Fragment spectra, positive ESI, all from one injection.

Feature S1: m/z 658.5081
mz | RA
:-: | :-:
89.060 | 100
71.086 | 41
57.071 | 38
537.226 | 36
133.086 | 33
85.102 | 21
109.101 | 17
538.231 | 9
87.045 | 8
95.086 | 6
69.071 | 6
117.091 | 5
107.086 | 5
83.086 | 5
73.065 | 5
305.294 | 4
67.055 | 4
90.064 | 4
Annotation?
Tentatively C13-Alcohol-10-ethoxylate, CCCCCCCCCCCCCOCCOCCOCCOCCOCCOCCOCCOCCOCCOCCO or a related isomer (C33H68O11, [M+NH4]+). Class: Organooxygen compounds. RT = 1172 s.
Annotated peaks: 57.071 = C4H9+; 67.055 = C5H7+; 69.071 = C5H9+; 71.086 = C5H11+; 73.065 = C4H9O+; 83.086 = C6H11+; 85.102 = C6H13+; 87.045 = C4H7O2+; 89.060 = C4H9O2+; 95.086 = C7H11+; 107.086 = C8H11+; 109.101 = C8H13+; 117.091 = C6H13O2+; 133.086 = C6H13O3+
Ranked candidates for C33H68O11 [M+NH4]+: C13-Alcohol-10-ethoxylate, CCCCCCCCCCCCCOCCOCCOCCOCCOCCOCCOCCOCCOCCOCCO (18%); CCCCCCCCCCOCC(C)OCC(C)OCC(C)OCCOCCOCCOCCOCCOCCOCCO (4%); CCCCCCCCCCCCOCC(C)OCCOCCOCCOCCOCCOCCOCCOCCOCCO (in silico) (3%); CCCCCCCCCCCOCC(C)OCC(C)OCCOCCOCCOCCOCCOCCOCCOCCO (in silico) (3%); none of these (72%)

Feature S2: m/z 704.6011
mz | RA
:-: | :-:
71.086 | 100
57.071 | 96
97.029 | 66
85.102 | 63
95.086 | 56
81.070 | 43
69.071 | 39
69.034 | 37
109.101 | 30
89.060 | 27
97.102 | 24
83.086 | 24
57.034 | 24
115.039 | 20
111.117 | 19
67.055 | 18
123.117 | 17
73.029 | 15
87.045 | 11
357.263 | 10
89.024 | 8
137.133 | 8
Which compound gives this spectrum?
Likely formula C40H78O8 ([M+NH4]+, ion C40H82NO8+). RT = 1172 s.
Annotated peaks: 57.034 = C3H5O+; 57.071 = C4H9+; 67.055 = C5H7+; 69.034 = C4H5O+; 69.071 = C5H9+; 71.086 = C5H11+; 73.029 = C3H5O2+; 81.070 = C6H9+; 83.086 = C6H11+; 85.102 = C6H13+; 87.045 = C4H7O2+; 89.024 = C3H5O3+; 95.086 = C7H11+; 97.029 = C5H5O2+; 97.102 = C7H13+; 109.101 = C8H13+; 111.117 = C8H15+; 115.039 = C5H7O3+; 123.117 = C9H15+; 137.133 = C10H17+

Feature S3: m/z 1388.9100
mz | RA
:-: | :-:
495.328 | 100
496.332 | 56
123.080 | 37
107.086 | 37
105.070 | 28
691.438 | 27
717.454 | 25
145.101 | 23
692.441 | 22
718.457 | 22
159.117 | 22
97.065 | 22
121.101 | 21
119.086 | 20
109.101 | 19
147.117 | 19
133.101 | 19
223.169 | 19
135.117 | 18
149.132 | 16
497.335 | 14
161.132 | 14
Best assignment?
By mass alone: 135.117 C10H15+, 133.101 C10H13+, 121.101 C9H13+, 119.086 C9H11+, 109.101 C8H13+, 107.086 C8H11+, 105.070 C8H9+, 97.065 C6H9O+. No confident formula. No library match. RT = 1173 s

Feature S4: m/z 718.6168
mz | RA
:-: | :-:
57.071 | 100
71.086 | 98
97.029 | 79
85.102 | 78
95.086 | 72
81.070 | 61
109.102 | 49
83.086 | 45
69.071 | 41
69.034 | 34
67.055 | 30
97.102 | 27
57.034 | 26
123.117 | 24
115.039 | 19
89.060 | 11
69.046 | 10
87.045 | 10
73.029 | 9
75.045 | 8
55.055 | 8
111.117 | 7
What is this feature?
Best ion formula, uncertain: C41H84NO8+. RT = 1176 s.
Annotated peaks: 55.055 = C4H7+; 57.034 = C3H5O+; 57.071 = C4H9+; 67.055 = C5H7+; 69.034 = C4H5O+; 69.071 = C5H9+; 71.086 = C5H11+; 73.029 = C3H5O2+; 75.045 = C3H7O2+; 81.070 = C6H9+; 83.086 = C6H11+; 85.102 = C6H13+; 87.045 = C4H7O2+; 95.086 = C7H11+; 97.029 = C5H5O2+; 97.102 = C7H13+; 109.102 = C8H13+; 111.117 = C8H15+; 115.039 = C5H7O3+; 123.117 = C9H15+

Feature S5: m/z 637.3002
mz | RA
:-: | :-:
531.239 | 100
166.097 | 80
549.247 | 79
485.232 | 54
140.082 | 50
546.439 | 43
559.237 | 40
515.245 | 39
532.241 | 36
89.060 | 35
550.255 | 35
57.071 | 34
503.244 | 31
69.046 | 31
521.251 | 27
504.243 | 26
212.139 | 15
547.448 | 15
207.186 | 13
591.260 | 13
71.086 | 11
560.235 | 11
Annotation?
Neutral losses: C2H6O to 591.260. By mass alone: 166.097 C8H12N3O+, 89.060 C4H9O2+, 71.086 C5H11+, 69.046 C3H5N2+, 57.071 C4H9+. No confident formula. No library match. RT = 1177 s

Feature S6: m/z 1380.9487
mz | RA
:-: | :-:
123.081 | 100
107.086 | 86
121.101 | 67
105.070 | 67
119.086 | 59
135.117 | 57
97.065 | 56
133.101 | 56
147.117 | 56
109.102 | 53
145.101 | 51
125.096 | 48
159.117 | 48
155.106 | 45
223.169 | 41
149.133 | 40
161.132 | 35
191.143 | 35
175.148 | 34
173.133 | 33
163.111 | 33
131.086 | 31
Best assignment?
Likely formula C76H130O20 ([M+NH4]+, ion C76H134NO20+). RT = 1178 s.
Annotated peaks: 97.065 = C6H9O+; 105.070 = C8H9+; 107.086 = C8H11+; 109.102 = C8H13+; 119.086 = C9H11+; 121.101 = C9H13+; 123.081 = C8H11O+; 125.096 = C8H13O+; 131.086 = C10H11+; 133.101 = C10H13+; 135.117 = C10H15+; 145.101 = C11H13+; 147.117 = C11H15+; 149.133 = C11H17+; 155.106 = C9H15O2+; 159.117 = C12H15+; 161.132 = C12H17+; 163.111 = C11H15O+; 173.133 = C13H17+; 175.148 = C13H19+; 191.143 = C13H19O+

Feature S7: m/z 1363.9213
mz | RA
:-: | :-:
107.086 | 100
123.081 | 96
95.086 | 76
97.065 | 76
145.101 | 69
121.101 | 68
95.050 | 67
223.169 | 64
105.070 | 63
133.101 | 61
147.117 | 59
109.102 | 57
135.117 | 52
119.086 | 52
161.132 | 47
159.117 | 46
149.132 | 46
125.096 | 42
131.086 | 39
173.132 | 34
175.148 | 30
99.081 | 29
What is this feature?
Best ion formula, uncertain: C76H131O20+. RT = 1178 s.
Annotated peaks: 95.050 = C6H7O+; 95.086 = C7H11+; 97.065 = C6H9O+; 99.081 = C6H11O+; 105.070 = C8H9+; 107.086 = C8H11+; 109.102 = C8H13+; 119.086 = C9H11+; 121.101 = C9H13+; 123.081 = C8H11O+; 125.096 = C8H13O+; 131.086 = C10H11+; 133.101 = C10H13+; 135.117 = C10H15+; 145.101 = C11H13+; 147.117 = C11H15+; 149.132 = C11H17+; 159.117 = C12H15+; 173.132 = C13H17+; 223.169 = C14H23O2+

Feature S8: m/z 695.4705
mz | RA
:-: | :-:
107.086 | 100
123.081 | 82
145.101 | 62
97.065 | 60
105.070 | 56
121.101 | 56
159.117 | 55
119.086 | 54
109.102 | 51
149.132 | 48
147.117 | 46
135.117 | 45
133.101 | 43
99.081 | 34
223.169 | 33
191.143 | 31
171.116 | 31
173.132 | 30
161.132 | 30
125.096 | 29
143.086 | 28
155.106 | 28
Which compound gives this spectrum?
By mass alone: 173.132 C13H17+, 149.132 C11H17+, 145.101 C11H13+, 143.086 C11H11+, 135.117 C10H15+, 133.101 C10H13+, 121.101 C9H13+, 119.086 C9H11+, 109.102 C8H13+, 107.086 C8H11+, 105.070 C8H9+, 99.081 C6H11O+, 97.065 C6H9O+. No confident formula. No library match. RT = 1179 s

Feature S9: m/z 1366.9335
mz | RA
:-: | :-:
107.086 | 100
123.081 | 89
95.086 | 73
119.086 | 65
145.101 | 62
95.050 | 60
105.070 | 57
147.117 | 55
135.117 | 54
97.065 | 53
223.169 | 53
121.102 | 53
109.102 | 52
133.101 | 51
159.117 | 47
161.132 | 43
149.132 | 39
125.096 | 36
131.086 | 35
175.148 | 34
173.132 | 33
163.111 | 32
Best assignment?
By mass alone: 173.132 C13H17+, 159.117 C12H15+, 149.132 C11H17+, 147.117 C11H15+, 145.101 C11H13+, 135.117 C10H15+, 133.101 C10H13+, 131.086 C10H11+, 121.102 C9H13+, 119.086 C9H11+, 109.102 C8H13+, 107.086 C8H11+, 105.070 C8H9+, 97.065 C6H9O+, 95.086 C7H11+, 95.050 C6H7O+. No confident formula. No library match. RT = 1180 s

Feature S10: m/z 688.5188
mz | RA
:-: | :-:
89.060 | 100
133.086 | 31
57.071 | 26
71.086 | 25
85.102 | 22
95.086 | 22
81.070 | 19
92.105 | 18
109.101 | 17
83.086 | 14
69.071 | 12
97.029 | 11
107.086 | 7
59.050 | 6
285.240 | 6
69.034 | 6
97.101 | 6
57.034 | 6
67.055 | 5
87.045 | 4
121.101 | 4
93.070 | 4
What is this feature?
Best ion formula, uncertain: C34H74NO12+. RT = 1180 s.
Annotated peaks: 57.034 = C3H5O+; 57.071 = C4H9+; 59.050 = C3H7O+; 67.055 = C5H7+; 69.034 = C4H5O+; 69.071 = C5H9+; 71.086 = C5H11+; 81.070 = C6H9+; 83.086 = C6H11+; 85.102 = C6H13+; 87.045 = C4H7O2+; 89.060 = C4H9O2+; 95.086 = C7H11+; 97.029 = C5H5O2+; 97.101 = C7H13+; 107.086 = C8H11+; 109.101 = C8H13+; 121.101 = C9H13+; 133.086 = C6H13O3+
Ranked candidates for C34H70O12 [M+NH4]+: CCCCCCCCCCCCOCCOCCOCCOCCOCCOCCOCCOCCOCCOCCOCCO (10%); none of these (90%)

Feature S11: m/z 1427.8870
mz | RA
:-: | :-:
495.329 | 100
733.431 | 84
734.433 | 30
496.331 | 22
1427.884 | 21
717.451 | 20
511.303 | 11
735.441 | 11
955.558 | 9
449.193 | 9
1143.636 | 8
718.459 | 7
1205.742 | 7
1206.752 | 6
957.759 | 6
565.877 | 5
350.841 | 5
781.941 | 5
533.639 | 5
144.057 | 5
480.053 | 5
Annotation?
Best ion formula, uncertain: C78H132KO20+. This ion alone may not settle the call. RT = 1180 s

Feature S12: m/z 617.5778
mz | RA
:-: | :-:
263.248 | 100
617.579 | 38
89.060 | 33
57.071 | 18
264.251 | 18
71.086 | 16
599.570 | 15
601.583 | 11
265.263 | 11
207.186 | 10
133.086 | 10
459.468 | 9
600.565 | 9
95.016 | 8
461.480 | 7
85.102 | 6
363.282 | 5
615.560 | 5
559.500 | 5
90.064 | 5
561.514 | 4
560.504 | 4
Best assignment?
Neutral losses: H2O to 599.570. By mass alone: 89.060 C4H9O2+, 85.102 C6H13+, 71.086 C5H11+, 57.071 C4H9+. No confident formula. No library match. RT = 1182 s

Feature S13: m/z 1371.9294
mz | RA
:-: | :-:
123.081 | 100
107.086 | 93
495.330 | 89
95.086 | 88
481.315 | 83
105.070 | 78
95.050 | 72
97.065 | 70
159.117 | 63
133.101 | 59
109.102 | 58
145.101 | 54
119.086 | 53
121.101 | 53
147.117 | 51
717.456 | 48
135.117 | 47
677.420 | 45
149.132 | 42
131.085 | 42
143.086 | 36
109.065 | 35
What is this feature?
Best ion formula, uncertain: C78H131O19+. This ion alone may not settle the call. RT = 1184 s.
Annotated peaks: 95.050 = C6H7O+; 95.086 = C7H11+; 97.065 = C6H9O+; 105.070 = C8H9+; 107.086 = C8H11+; 109.065 = C7H9O+; 109.102 = C8H13+; 119.086 = C9H11+; 121.101 = C9H13+; 123.081 = C8H11O+; 131.085 = C10H11+; 133.101 = C10H13+; 135.117 = C10H15+; 143.086 = C11H11+; 145.101 = C11H13+; 147.117 = C11H15+; 149.132 = C11H17+; 159.117 = C12H15+

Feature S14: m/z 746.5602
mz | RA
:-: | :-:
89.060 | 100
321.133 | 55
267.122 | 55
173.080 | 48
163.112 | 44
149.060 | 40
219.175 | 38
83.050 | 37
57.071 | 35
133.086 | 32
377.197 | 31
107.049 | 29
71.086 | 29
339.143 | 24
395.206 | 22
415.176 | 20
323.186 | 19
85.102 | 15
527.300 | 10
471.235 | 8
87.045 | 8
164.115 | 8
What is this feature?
Likely formula C37H76O13 ([M+NH4]+, ion C37H80NO13+). This scan alone may not settle the call. RT = 1184 s.
Annotated peaks: 57.071 = C4H9+; 71.086 = C5H11+; 83.050 = C5H7O+; 85.102 = C6H13+; 87.045 = C4H7O2+; 89.060 = C4H9O2+; 107.049 = C7H7O+; 133.086 = C6H13O3+; 149.060 = C9H9O2+; 163.112 = C11H15O+; 219.175 = C15H23O+; 323.186 = C18H27O5+; 377.197 = C21H29O6+
Ranked candidates for C37H76O13 [M+NH4]+: CCCCCCCCCCCCCOCCOCCOCCOCCOCCOCCOCCOCCOCCOCCOCCOCCO (29%); CC(C)CCCCCCCCCCOCCOCCOCCOCCOCCOCCOCCOCCOCCOCCOCCOCCO (4%); none of these (67%)

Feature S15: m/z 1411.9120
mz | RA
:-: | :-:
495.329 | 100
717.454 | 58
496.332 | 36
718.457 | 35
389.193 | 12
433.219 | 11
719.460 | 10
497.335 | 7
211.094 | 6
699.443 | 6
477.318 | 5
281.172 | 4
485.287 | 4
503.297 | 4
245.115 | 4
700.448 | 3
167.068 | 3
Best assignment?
Best ion formula, uncertain: C78H132NaO20+. RT = 1185 s.
Annotated peaks: 211.094 = C9H16NaO4+; 389.193 = C29H25O+; 433.219 = C31H29O2+; 477.318 = C35H41O+; 485.287 = C36H37O+; 495.329 = C35H43O2+; 503.297 = C36H39O2+

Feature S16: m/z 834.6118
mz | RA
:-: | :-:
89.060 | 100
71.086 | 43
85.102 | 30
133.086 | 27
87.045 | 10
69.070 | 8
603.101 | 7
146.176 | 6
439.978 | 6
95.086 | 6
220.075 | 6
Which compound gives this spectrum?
Likely formula C41H84O15 ([M+NH4]+, ion C41H88NO15+). Class: Organooxygen compounds. RT = 1186 s.
Annotated peaks: 69.070 = C5H9+; 71.086 = C5H11+; 85.102 = C6H13+; 87.045 = C4H7O2+; 89.060 = C4H9O2+; 95.086 = C7H11+; 133.086 = C6H13O3+
Ranked candidates for C41H84O15 [M+NH4]+: CCCCCCCCCCCCCOCCOCCOCCOCCOCCOCCOCCOCCOCCOCCOCCOCCOCCOCCO (28%); CC(C)CCCCCCCCCCOCCOCCOCCOCCOCCOCCOCCOCCOCCOCCOCCOCCOCCOCCO (6%); none of these (66%)

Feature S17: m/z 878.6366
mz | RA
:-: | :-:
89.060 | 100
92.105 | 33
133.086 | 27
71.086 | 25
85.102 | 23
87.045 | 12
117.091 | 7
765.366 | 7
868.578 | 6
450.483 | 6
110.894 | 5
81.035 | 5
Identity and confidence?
Tentatively CCCCCCCCCCCCCOCCOCCOCCOCCOCCOCCOCCOCCOCCOCCOCCOCCOCCOCCOCCO or a related isomer (C43H88O16, [M+NH4]+). RT = 1187 s.
Annotated peaks: 71.086 = C5H11+; 81.035 = C5H5O+; 85.102 = C6H13+; 87.045 = C4H7O2+; 89.060 = C4H9O2+; 117.091 = C6H13O2+; 133.086 = C6H13O3+
Ranked candidates for C43H88O16 [M+NH4]+: CCCCCCCCCCCCCOCCOCCOCCOCCOCCOCCOCCOCCOCCOCCOCCOCCOCCOCCOCCO (27%); CC(C)CCCCCCCCCCOCCOCCOCCOCCOCCOCCOCCOCCOCCOCCOCCOCCOCCOCCOCCO (7%); none of these (66%)

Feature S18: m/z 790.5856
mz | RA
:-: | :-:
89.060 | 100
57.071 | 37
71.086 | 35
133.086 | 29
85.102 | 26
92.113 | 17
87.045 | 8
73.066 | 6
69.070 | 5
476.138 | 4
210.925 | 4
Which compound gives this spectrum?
Likely formula C39H80O14 ([M+NH4]+, ion C39H84NO14+). Class: Organooxygen compounds. RT = 1191 s.
Annotated peaks: 57.071 = C4H9+; 69.070 = C5H9+; 71.086 = C5H11+; 73.066 = C4H9O+; 85.102 = C6H13+; 87.045 = C4H7O2+; 89.060 = C4H9O2+; 133.086 = C6H13O3+
Ranked candidates for C39H80O14 [M+NH4]+: CCCCCCCCCCCCCOCCOCCOCCOCCOCCOCCOCCOCCOCCOCCOCCOCCOCCO (26%); CC(C)CCCCCCCCCCOCCOCCOCCOCCOCCOCCOCCOCCOCCOCCOCCOCCOCCO (5%); none of these (69%)

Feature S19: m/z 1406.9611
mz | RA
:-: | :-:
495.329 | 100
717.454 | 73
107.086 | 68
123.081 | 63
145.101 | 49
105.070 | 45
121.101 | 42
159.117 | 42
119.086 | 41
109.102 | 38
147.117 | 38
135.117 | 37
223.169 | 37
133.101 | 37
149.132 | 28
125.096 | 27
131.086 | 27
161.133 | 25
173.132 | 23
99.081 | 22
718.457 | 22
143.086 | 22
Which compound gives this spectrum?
Tentatively COC1CC(C)OC(CCC(C)C2OC(=O)C=CC(C)=CCC(O)CC3C=CCC(CC(OC)C(C)C(O)CC(O)C(C)C(O)C(C)C(C(C)CCC4CC(OC)CC(C)O4)OC(=O)C=CC(C)=CCC(O)CC4C=CCC(CC(OC)C(C)C(O)CC(O)C(C)C(O)C2C)O4)O3)C1 or a related isomer (C78H132O20, [M+NH4]+). RT = 1195 s.
Annotated peaks: 99.081 = C6H11O+; 105.070 = C8H9+; 107.086 = C8H11+; 109.102 = C8H13+; 119.086 = C9H11+; 121.101 = C9H13+; 123.081 = C8H11O+; 125.096 = C8H13O+; 131.086 = C10H11+; 133.101 = C10H13+; 135.117 = C10H15+; 143.086 = C11H11+; 145.101 = C11H13+; 147.117 = C11H15+; 149.132 = C11H17+; 159.117 = C12H15+; 161.133 = C12H17+; 173.132 = C13H17+; 495.329 = C35H43O2+

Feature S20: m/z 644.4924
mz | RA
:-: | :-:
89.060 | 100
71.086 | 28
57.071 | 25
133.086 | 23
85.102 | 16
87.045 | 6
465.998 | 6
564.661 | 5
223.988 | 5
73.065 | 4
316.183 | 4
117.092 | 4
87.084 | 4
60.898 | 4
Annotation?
Tentatively CCCCCCCCCCCCOCCOCCOCCOCCOCCOCCOCCOCCOCCOCCO or a related isomer (C32H66O11, [M+NH4]+). Class: Organooxygen compounds. RT = 1204 s.
Annotated peaks: 57.071 = C4H9+; 71.086 = C5H11+; 73.065 = C4H9O+; 85.102 = C6H13+; 87.045 = C4H7O2+; 89.060 = C4H9O2+; 117.092 = C6H13O2+; 133.086 = C6H13O3+
Ranked candidates for C32H66O11 [M+NH4]+: CCCCCCCCCCCCOCCOCCOCCOCCOCCOCCOCCOCCOCCOCCO (52%); none of these (48%)

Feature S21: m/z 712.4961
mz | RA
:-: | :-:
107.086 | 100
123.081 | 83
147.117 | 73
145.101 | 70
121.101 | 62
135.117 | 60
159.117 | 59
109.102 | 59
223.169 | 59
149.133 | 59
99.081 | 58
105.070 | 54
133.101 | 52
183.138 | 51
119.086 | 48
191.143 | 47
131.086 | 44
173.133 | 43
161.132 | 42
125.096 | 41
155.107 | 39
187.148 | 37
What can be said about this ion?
Best ion formula, uncertain: C39H70NO10+. This scan alone may not settle the call. RT = 1208 s.
Annotated peaks: 99.081 = C6H11O+; 105.070 = C8H9+; 107.086 = C8H11+; 109.102 = C8H13+; 119.086 = C9H11+; 121.101 = C9H13+; 123.081 = C8H11O+; 125.096 = C8H13O+; 131.086 = C10H11+; 133.101 = C10H13+; 135.117 = C10H15+; 145.101 = C11H13+; 147.117 = C11H15+; 149.133 = C11H17+; 155.107 = C9H15O2+; 159.117 = C12H15+; 173.133 = C13H17+; 183.138 = C11H19O2+; 187.148 = C14H19+

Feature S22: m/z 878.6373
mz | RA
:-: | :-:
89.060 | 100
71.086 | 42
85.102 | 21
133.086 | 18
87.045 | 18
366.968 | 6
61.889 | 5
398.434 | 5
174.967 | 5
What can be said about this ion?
Tentatively CCCCCCCCCCCCCOCCOCCOCCOCCOCCOCCOCCOCCOCCOCCOCCOCCOCCOCCOCCO or a related isomer (C43H88O16, [M+NH4]+). RT = 1218 s.
Annotated peaks: 71.086 = C5H11+; 85.102 = C6H13+; 87.045 = C4H7O2+; 89.060 = C4H9O2+; 133.086 = C6H13O3+
Ranked candidates for C43H88O16 [M+NH4]+: CCCCCCCCCCCCCOCCOCCOCCOCCOCCOCCOCCOCCOCCOCCOCCOCCOCCOCCOCCO (28%); CC(C)CCCCCCCCCCOCCOCCOCCOCCOCCOCCOCCOCCOCCOCCOCCOCCOCCOCCOCCO (7%); none of these (65%)

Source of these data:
Organism: Theonella swinhoei
Mass spectrometer: Q Exactive
Preparation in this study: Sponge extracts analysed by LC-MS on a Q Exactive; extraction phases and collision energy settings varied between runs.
Material: sponge tissue
Dataset: Theonella swinhoei (white chemotype)
